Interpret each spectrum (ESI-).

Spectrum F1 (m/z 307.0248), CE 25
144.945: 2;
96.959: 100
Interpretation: Reads as inorganic or metal-containing ion. (p = 0.80).

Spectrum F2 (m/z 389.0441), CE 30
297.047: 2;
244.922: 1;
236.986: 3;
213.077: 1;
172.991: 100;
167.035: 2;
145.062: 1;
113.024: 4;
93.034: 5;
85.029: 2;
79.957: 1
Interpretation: Candidate ion formulas, none certain: C17H13N2O7S- (score 0.24, explains 95%).

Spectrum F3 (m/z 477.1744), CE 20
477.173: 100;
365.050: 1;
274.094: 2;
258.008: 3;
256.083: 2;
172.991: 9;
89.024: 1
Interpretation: Neutral losses: C8H13NO5 to 274.094. By mass alone: 89.024 C3H5O3-. Candidate ion formulas, none certain: C20H33N2O7S2- (score 0.13, explains 100%).

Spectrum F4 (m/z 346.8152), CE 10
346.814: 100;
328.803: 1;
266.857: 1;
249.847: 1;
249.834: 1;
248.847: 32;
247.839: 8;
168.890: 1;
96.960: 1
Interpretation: Reads as inorganic or metal-containing ion. (p = 0.80).

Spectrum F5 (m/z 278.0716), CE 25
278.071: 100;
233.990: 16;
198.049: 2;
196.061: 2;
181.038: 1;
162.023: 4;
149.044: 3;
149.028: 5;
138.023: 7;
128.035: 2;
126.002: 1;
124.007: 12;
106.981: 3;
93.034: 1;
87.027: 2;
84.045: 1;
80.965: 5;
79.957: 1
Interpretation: Neutral losses: C5H7NO3 to 149.028. By mass alone: 128.035 C5H6NO3-, 84.045 C4H6NO-.

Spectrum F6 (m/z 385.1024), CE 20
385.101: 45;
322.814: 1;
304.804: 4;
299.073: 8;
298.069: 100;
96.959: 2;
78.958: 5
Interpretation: Candidate ion formulas, none certain: C12H22N2O10P- (score 0.34, explains 76%).

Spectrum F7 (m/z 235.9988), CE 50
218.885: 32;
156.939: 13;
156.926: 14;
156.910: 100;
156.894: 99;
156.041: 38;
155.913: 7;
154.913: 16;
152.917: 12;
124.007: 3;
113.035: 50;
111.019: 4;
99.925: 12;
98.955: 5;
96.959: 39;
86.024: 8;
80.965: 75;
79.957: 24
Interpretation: C5H6N3O6S-; most likely C5H7N3O6S as [M-H]-. No structure assigned. Some main peaks are unassigned, so the spectrum may be mixed.

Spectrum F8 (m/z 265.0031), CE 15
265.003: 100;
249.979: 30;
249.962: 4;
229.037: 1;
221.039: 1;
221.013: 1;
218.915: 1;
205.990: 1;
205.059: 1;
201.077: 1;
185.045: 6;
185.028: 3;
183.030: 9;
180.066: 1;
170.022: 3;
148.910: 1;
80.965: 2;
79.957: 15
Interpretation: C8H9O8S-; most likely C8H10O8S as [M-H]-. No structure assigned. A better scan would help confirm this. (p = 0.92).
Fragment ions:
- 80.965 = HO3S-
- 183.030 = C8H7O5-
- 185.045 = C8H9O5-
- 249.979 = C7H6O8S-•
- 265.003 = C8H9O8S- precursor

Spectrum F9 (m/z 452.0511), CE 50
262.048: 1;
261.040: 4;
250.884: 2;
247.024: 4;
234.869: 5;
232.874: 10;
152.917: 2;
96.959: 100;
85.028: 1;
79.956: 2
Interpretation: Reads as inorganic or metal-containing ion. A better scan would help confirm this. (p = 0.78).

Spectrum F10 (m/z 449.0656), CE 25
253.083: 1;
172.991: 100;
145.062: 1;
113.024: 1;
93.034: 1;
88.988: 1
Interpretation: Unknown.

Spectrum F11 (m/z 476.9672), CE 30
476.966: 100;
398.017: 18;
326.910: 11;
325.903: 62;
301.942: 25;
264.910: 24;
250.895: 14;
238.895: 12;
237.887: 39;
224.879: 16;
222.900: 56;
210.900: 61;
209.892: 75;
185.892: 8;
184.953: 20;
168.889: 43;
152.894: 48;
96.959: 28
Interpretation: Reads as inorganic or metal-containing ion. (p = 0.80).

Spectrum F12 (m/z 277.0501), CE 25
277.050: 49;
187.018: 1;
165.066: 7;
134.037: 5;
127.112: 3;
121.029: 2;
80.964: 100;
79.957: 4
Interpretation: Candidate ion formulas, none certain: C9H13N2O6S- (score 0.57, explains 92%). Top candidate: [M-H]- of C9H14N2O6S. Assuming C9H13N2O6S-: fragments: 165.066 C8H9N2O2-, 80.964 HO3S-.

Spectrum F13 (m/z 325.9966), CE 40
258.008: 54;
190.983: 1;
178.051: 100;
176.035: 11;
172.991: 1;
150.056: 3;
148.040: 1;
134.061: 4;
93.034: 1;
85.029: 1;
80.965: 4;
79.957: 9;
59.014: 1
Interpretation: Candidate ion formulas, none certain: C13H9FNO4S2- (score 0.75, explains 100%).

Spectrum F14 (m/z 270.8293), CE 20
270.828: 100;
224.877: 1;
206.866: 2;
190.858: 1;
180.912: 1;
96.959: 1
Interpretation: Reads as inorganic or metal-containing ion. (p = 0.80).

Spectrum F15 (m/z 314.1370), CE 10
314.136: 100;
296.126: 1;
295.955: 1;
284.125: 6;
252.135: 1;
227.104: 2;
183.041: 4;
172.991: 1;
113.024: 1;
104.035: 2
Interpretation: Tentative composition C13H20N3O6-. (p = 0.69).
Fragment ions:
- 104.035 = C3H6NO3-
- 113.024 = C5H5O3-
- 183.041 = C7H7N2O4-
- 227.104 = C10H15N2O4-
- 252.135 = C12H18N3O3-
- 284.125 = C12H18N3O5-
- 296.126 = C13H18N3O5-
- 314.136 = C13H20N3O6- precursor

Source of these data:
Source given for the study: Homo sapiens
Data set: Recurrent unidentified spectra of human urine (consensus spectra)
